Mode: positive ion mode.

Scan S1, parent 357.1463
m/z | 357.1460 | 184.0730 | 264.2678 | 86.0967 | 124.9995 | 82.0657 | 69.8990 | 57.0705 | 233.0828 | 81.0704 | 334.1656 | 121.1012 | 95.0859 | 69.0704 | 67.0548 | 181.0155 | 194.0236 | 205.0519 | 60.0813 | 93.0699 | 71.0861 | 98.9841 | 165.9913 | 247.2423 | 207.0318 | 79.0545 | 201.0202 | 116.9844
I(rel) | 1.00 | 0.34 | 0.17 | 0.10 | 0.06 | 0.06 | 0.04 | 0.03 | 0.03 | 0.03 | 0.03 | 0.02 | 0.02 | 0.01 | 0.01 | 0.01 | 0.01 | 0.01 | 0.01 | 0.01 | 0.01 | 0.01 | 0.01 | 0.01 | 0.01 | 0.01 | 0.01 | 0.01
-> Small ions: 121.1012 C9H13+, 95.0859 C7H11+, 86.0967 C5H12N+, 82.0657 C5H8N+, 81.0704 C6H9+, 57.0705 C4H9+. Elutes at 5.7 min.

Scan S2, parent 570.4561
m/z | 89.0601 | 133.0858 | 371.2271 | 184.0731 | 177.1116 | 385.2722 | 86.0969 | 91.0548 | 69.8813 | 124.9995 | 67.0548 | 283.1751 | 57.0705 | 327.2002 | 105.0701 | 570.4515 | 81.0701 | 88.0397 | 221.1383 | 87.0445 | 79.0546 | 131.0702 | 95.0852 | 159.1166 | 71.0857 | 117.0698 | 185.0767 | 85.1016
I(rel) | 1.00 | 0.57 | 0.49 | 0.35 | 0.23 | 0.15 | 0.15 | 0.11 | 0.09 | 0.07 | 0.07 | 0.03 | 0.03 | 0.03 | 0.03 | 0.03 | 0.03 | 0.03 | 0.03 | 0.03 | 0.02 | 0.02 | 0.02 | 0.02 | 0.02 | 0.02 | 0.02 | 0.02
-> Small ions: 91.0548 C7H7+, 89.0601 C4H9O2+, 86.0969 C5H12N+, 67.0548 C5H7+. Elutes at 5.7 min.

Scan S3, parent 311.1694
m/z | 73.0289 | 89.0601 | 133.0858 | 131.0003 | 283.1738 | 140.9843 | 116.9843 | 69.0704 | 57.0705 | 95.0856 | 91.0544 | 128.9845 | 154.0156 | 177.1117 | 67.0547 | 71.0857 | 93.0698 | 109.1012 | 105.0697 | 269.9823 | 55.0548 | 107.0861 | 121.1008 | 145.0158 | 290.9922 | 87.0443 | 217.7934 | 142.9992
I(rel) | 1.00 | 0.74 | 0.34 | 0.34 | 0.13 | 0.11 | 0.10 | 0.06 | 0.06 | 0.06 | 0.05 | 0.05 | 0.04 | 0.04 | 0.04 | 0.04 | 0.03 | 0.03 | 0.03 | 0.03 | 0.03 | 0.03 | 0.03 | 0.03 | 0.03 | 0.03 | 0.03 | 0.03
label | C3H5O2+ | C4H9O2+ | - | - | - | - | - | C5H9+ | C4H9+ | C7H11+ | C7H7+ | - | - | - | - | - | - | - | - | - | - | - | - | - | - | - | - | -
-> Tentatively O=COCCOCCOCCOCCOCCOCCO (C13H26O8, [M+H]+). Elutes at 5.7 min.
Possible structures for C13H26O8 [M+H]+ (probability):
- O=COCCOCCOCCOCCOCCOCCO (61%)
- O=C(O)CCOCCOCCOCCOCCOCCO (5%)
- other (34%)

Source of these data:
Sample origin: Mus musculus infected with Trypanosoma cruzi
MS platform: q-exactive plus
Sample: health: chronic Chagas disease; treatment: Trypanosoma cruzi infection; material: left ventricle, outer wall
Study: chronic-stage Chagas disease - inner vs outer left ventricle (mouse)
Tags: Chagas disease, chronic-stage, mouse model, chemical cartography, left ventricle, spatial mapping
